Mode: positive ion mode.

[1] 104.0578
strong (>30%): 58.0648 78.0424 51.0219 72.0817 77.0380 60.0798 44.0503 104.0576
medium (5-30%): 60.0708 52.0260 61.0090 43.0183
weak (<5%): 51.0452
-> Low-mass fragments fit 58.0648 C3H8N+, 43.0183 C2H3O+. tR 1167 s.

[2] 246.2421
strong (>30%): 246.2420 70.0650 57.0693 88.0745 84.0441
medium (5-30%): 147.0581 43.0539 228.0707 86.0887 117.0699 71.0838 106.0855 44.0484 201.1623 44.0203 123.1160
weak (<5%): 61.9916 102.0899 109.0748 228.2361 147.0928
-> Peaks explained: 88.0745 C4H10NO+, 70.0650 C4H8N+, 57.0693 C4H9+. Ion C14H32NO2+, likely [M+H]+ of C14H31NO2; structure open. tR 1462 s.
Structure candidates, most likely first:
- Myristic acid, CCCCCCCCCCCCCC(=O)O as [M+NH4]+: 15%
- 2-[decyl(2-hydroxyethyl)amino]ethanol, CCCCCCCCCCN(CCO)CCO as [M+H]+: 5%
- not listed: 80%

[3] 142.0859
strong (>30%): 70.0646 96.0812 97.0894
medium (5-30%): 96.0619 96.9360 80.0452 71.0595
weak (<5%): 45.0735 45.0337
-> Neutral losses: CH2O2 to 96.0812. Tentative composition C7H12NO2+. The call may need more than this one scan. tR 1313 s.

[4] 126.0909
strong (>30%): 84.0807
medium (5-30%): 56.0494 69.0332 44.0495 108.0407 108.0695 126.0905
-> Neutral losses: C2H2O to 84.0807. Tentative composition C7H12NO+. tR 1750 s.

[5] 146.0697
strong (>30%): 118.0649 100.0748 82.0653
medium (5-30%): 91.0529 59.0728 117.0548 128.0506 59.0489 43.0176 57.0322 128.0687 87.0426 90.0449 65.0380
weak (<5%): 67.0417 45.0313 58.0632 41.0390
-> Low-mass fragments fit 118.0649 C8H8N+, 117.0548 C5H9O3+, 82.0653 C5H8N+, 65.0380 C5H5+. tR 1246 s.

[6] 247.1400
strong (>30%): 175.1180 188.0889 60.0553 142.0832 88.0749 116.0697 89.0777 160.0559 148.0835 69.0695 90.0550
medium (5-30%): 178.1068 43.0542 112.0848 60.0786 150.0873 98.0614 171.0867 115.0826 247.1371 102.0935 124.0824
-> Low-mass fragments fit 171.0867 C6H11N4O2+, 116.0697 C5H10NO2+, 90.0550 C3H8NO2+, 88.0749 C4H10NO+, 69.0695 C5H9+, 43.0542 C3H7+. tR 1820 s.

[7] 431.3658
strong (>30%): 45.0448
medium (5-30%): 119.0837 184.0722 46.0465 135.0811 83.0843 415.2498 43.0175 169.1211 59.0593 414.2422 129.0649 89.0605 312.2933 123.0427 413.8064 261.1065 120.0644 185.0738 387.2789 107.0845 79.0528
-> Low-mass fragments fit 129.0649 C5H9N2O2+, 120.0644 C4H10NO3+, 107.0845 C8H11+, 43.0175 C2H3O+. tR 1777 s.

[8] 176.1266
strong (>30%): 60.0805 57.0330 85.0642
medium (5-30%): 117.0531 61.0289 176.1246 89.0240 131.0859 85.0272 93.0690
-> Neutral losses: C3H9N to 117.0531, C3H9NO2 to 85.0642. Low-mass fragments fit 60.0805 C3H10N+, 57.0330 C3H5O+. tR 1534 s.

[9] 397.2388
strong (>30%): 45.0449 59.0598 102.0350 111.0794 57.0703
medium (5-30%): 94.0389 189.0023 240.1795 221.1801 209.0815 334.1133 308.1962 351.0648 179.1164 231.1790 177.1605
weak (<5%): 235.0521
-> Low-mass fragments fit 94.0389 C4H4N3+, 59.0598 C2H7N2+, 57.0703 C4H9+. tR 1740 s.

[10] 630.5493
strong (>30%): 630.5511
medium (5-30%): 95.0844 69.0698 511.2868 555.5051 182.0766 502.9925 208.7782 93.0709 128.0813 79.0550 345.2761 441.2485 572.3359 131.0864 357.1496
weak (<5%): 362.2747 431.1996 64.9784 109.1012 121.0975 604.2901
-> Low-mass fragments fit 128.0813 C5H10N3O+, 109.1012 C8H13+, 95.0844 C7H11+, 69.0698 C5H9+. tR 1124 s.

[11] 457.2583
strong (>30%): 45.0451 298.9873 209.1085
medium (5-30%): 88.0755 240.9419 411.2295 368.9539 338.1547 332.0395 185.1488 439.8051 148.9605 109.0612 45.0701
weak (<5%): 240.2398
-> Low-mass fragments fit 88.0755 C4H10NO+, 45.0701 C3H9+. tR 1628 s.

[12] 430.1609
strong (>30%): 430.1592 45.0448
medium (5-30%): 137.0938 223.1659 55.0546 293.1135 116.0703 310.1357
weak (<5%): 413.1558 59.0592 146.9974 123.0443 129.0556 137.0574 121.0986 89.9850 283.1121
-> Low-mass fragments fit 116.0703 C5H10NO2+, 55.0546 C4H7+. Candidate ion formulas, none certain: C16H29N3NaO7S+ (score 0.10, explains 78%). tR 1288 s.

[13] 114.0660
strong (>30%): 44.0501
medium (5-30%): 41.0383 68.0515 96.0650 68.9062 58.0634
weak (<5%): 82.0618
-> Tentative composition C4H8N3O+. The call may need more than this one scan. tR 1503 s.
Structure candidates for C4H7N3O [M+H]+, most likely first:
- Creatinine, CN1CC(=O)NC1=N: 17%
- not listed: 83%

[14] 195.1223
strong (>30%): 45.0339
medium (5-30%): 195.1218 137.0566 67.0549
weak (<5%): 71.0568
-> Ion C8H19O5+, likely [M+H]+ of C8H18O5; structure open. tR 1784 s.

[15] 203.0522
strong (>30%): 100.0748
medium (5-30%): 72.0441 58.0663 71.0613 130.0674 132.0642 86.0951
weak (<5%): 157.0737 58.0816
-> Tentative composition C6H12NaO6+. Some main peaks are unassigned, so the spectrum may be mixed. tR 1446 s.

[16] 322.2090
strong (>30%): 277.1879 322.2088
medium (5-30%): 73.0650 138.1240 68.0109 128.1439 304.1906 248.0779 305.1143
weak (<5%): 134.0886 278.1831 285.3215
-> Neutral losses: CH3NO to 277.1879. Low-mass fragments fit 128.1439 C8H18N+, 73.0650 C4H9O+. tR 1122 s.

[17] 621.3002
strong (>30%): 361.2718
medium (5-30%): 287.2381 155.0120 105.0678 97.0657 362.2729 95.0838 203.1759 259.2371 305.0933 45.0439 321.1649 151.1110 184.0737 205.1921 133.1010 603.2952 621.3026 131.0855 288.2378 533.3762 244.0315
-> Tentative composition C29H50O12P+. The call may need more than this one scan. tR 1523 s.

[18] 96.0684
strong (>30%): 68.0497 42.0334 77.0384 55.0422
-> Low-mass fragments fit 68.0497 C4H6N+, 42.0334 C2H4N+. tR 1466 s.

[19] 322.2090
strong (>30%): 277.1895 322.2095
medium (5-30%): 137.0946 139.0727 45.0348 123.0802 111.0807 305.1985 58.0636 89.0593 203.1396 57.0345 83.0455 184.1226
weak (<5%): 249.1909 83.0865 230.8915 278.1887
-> Low-mass fragments fit 123.0802 C8H11O+, 111.0807 C7H11O+, 89.0593 C4H9O2+. tR 1197 s.

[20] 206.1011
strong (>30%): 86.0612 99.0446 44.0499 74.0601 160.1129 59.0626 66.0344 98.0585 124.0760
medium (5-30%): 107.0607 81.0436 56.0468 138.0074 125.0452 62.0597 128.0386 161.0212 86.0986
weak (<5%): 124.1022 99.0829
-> Neutral losses: C5H8O4 to 74.0601. Tentative composition C8H16NO5+. The call may need more than this one scan. tR 1735 s.

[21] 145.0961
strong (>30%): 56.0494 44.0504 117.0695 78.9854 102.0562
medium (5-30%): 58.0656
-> Tentative composition C6H13N2O2+. The call may need more than this one scan. tR 1447 s.

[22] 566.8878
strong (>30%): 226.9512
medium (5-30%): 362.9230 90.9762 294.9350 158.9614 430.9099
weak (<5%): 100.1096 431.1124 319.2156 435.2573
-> Likely inorganic or metal-containing ion. tR 1089 s.

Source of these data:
Organism: Homo sapiens
Mass spectrometer: 6545 Q-TOF LC/MS
Dose: 10 uL injection
Dataset: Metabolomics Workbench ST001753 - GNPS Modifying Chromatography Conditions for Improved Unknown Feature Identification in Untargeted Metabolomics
Tags: GNPS
